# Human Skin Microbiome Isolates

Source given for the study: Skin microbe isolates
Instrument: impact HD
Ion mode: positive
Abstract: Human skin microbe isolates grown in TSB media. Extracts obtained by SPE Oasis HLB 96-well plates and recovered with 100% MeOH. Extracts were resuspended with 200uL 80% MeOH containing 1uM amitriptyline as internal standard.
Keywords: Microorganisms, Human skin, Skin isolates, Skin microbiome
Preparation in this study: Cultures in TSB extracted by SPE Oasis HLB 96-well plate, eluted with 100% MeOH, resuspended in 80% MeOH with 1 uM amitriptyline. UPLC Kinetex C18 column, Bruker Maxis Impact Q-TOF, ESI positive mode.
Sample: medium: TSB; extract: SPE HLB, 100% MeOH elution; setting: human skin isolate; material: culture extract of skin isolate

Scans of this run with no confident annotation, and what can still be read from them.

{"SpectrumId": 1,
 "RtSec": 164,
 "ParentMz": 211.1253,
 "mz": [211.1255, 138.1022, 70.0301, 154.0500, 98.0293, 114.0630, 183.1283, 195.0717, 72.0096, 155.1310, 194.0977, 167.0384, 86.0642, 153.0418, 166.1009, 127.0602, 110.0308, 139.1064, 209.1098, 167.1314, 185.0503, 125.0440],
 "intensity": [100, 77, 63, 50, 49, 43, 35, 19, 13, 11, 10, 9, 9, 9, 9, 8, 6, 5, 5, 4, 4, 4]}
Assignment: Losses from the precursor: NH3 to 194.0977.

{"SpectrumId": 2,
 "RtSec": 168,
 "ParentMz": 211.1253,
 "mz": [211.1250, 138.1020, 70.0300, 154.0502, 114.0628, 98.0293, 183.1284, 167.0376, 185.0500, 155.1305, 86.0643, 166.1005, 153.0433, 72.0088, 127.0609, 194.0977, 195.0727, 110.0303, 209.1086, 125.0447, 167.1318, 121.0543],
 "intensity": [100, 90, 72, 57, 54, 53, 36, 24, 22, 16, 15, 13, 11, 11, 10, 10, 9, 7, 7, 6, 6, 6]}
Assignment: Losses from the precursor: NH3 to 194.0977.

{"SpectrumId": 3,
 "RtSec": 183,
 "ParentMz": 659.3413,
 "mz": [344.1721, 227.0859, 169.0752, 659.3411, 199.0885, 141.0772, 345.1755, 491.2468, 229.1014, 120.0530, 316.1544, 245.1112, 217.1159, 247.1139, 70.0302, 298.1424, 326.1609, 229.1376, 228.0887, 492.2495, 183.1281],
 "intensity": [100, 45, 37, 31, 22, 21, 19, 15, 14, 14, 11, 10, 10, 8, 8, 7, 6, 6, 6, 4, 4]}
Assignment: Best ion formula, uncertain: C32H47N6O9+. This spectrum alone may not be enough to confirm it. (p = 0.74).
Fragment ions: m/z 141.0772 C5H9N4O+; m/z 169.0752 C11H9N2+; m/z 227.0859 C18H11+; m/z 229.1014 C18H13+; m/z 316.1544 C18H22NO4+; m/z 344.1721 C17H22N5O3+; m/z 491.2468 C19H35N6O9+; m/z 659.3411 C32H47N6O9+ (precursor)
Possible structures for C32H46N6O9 [M+H]+ (probability): CC(N)C(=O)N1CCCC1C(=O)NC(Cc1ccccc1)C(=O)N1CCCC1C(=O)NC(CCC(=O)O)C(=O)NC(C(=O)O)C(C)C (in silico) 0.15; none of these 0.85

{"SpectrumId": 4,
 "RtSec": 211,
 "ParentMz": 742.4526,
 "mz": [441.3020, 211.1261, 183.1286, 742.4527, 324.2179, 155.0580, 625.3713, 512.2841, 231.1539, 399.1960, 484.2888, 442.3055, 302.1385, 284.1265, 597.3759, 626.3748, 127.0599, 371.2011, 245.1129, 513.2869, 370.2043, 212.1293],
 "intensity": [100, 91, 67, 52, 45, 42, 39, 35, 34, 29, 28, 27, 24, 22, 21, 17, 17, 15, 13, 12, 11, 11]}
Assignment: Best ion formula, uncertain: C38H60N7O8+. This spectrum alone may not be enough to confirm it. (p = 0.57).
Fragment ions: m/z 155.0580 C7H9NO3+•; m/z 245.1129 C10H17N2O5+; m/z 284.1265 C15H16N4O2+•; m/z 302.1385 C17H20NO4+; m/z 370.2043 C11H28N7O7+; m/z 371.2011 C26H27O2+; m/z 399.1960 C27H27O3+; m/z 597.3759 C32H49N6O5+; m/z 625.3713 C33H49N6O6+; m/z 742.4527 C38H60N7O8+ (precursor)
Possible structures for C38H59N7O8 [M+H]+ (probability): CCC(C)C(NC(=O)C(NC(=O)C1CCCN1C(=O)C(Cc1ccccc1)NC(=O)C1CCCN1C(=O)CN)C(C)CC)C(=O)NC(C(=O)O)C(C)C 0.13; CCC(C)C(NC(=O)C1CCCN1C(=O)C(Cc1ccccc1)NC(=O)C1CCCN1C(=O)CN)C(=O)NC(CC(C)C)C(=O)NC(C(=O)O)C(C)C 0.07; none of these 0.80

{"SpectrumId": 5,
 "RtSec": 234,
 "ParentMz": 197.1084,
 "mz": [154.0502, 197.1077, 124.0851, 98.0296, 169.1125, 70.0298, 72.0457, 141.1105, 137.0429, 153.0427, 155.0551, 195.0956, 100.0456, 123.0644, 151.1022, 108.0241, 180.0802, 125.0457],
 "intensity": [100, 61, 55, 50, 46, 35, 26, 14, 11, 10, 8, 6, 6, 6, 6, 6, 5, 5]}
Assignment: Losses from the precursor: CO to 169.1125.

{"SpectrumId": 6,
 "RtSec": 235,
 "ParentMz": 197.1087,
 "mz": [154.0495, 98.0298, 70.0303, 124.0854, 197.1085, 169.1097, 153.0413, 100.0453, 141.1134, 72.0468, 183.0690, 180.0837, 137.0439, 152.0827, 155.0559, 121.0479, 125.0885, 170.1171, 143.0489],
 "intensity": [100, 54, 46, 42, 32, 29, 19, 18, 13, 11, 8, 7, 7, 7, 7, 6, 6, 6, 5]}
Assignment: No annotation.

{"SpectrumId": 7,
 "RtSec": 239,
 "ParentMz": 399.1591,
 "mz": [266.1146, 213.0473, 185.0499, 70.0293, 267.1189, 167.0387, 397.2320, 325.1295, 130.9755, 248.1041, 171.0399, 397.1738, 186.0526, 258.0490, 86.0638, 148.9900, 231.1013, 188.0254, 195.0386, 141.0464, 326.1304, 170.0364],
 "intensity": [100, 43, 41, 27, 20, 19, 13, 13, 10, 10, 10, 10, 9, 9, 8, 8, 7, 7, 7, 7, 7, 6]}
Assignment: Fragments with one fitting formula: 171.0399 C6H7N2O4+, 70.0293 C3H4NO+.

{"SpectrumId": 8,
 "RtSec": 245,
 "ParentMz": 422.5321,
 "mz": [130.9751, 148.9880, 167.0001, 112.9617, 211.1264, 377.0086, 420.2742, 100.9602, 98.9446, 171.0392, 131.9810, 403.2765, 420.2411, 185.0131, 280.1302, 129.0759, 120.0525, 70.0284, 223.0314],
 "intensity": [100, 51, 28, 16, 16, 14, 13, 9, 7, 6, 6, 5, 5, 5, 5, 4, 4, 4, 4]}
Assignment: Reads as inorganic or metal-containing ion. (p = 0.80)

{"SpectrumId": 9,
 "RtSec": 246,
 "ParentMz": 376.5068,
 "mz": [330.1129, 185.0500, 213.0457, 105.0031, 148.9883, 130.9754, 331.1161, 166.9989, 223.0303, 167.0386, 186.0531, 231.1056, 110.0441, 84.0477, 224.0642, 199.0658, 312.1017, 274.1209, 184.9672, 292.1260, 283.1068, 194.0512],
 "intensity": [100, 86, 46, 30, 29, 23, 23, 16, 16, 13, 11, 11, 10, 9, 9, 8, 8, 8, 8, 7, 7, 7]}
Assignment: Reads as inorganic or metal-containing ion. This scan alone may not settle the call. (p = 0.71)

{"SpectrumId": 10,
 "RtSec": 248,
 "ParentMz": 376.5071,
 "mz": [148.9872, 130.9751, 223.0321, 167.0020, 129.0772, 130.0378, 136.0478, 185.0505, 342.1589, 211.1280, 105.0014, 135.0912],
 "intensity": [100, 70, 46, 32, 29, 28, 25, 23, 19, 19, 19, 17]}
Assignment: Reads as inorganic or metal-containing ion. This scan alone may not settle the call. (p = 0.78)

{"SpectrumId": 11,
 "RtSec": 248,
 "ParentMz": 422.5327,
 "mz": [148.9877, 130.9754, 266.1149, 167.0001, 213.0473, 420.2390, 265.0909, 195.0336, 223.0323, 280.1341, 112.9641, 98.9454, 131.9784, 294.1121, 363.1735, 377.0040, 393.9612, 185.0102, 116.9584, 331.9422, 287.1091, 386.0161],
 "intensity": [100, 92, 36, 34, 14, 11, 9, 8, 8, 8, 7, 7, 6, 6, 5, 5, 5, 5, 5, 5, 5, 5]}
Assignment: Reads as inorganic or metal-containing ion. This scan alone may not settle the call. (p = 0.78)

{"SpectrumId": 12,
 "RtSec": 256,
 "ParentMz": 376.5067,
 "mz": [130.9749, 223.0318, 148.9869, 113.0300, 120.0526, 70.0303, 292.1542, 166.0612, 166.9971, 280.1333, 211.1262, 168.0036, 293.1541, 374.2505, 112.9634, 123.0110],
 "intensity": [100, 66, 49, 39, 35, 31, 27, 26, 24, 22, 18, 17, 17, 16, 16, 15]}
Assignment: Reads as inorganic or metal-containing ion. This scan alone may not settle the call. (p = 0.77)

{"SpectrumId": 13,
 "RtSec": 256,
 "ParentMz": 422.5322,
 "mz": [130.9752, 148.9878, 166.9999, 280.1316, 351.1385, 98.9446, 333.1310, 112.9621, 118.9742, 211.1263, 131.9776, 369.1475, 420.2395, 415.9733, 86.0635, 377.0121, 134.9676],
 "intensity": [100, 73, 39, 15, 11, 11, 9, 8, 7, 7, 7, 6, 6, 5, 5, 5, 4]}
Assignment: Reads as inorganic or metal-containing ion. (p = 0.80)

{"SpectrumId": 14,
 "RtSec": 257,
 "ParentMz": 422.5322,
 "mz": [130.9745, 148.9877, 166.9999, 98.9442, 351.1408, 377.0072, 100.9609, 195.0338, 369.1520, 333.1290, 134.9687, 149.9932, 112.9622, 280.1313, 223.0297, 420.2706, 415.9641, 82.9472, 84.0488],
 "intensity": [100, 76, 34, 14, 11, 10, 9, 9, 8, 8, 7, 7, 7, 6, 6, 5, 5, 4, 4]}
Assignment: Reads as inorganic or metal-containing ion. (p = 0.80)

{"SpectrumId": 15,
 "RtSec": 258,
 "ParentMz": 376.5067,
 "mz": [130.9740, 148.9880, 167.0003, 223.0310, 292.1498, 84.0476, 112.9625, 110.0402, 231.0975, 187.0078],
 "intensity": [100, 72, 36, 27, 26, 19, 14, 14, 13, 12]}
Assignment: Reads as inorganic or metal-containing ion. This scan alone may not settle the call. (p = 0.77)

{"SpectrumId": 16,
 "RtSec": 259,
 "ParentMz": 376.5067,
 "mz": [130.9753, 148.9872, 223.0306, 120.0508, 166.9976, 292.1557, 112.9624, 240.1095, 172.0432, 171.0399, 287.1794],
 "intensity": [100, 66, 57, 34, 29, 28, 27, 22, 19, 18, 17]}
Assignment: Reads as inorganic or metal-containing ion. This scan alone may not settle the call. (p = 0.78)

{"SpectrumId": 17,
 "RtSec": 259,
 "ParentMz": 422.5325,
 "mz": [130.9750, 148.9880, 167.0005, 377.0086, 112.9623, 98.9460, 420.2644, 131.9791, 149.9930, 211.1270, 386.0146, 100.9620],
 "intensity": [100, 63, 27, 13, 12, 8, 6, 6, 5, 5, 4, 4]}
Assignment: Reads as inorganic or metal-containing ion. (p = 0.80)

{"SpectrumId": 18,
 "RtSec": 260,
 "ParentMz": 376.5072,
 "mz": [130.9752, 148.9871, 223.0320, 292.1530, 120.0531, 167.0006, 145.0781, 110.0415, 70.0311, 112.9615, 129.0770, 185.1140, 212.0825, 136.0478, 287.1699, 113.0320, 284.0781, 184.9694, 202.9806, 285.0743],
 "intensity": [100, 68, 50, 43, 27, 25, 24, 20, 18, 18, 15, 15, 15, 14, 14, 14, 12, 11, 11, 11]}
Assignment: Reads as inorganic or metal-containing ion. This scan alone may not settle the call. (p = 0.78)

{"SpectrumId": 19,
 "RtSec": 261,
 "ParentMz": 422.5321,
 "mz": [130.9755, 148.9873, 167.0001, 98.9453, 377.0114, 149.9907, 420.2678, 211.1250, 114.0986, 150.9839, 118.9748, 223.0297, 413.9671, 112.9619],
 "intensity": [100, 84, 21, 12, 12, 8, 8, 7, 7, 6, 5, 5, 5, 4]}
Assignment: Reads as inorganic or metal-containing ion. (p = 0.80)

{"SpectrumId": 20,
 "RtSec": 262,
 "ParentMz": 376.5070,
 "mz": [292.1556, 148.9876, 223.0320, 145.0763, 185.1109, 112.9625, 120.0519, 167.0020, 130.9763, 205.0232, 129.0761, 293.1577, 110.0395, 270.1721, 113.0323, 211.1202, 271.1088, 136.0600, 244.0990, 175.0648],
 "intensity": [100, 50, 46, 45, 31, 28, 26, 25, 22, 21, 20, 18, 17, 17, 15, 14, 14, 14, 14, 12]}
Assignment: Reads as inorganic or metal-containing ion. This scan alone may not settle the call. (p = 0.78)

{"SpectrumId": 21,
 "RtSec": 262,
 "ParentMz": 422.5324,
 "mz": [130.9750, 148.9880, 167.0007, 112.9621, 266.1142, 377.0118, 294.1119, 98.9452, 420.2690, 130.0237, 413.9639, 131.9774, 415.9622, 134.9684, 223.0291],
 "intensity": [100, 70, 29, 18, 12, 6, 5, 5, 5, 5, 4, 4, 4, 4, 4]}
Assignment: Reads as inorganic or metal-containing ion. (p = 0.80)

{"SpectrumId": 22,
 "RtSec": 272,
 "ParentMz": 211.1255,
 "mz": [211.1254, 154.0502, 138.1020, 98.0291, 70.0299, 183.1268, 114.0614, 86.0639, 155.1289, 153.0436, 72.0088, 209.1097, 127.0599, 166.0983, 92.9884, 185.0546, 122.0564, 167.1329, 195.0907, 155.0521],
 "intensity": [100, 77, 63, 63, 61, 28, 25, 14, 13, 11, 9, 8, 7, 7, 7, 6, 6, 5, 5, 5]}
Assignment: Not annotated.
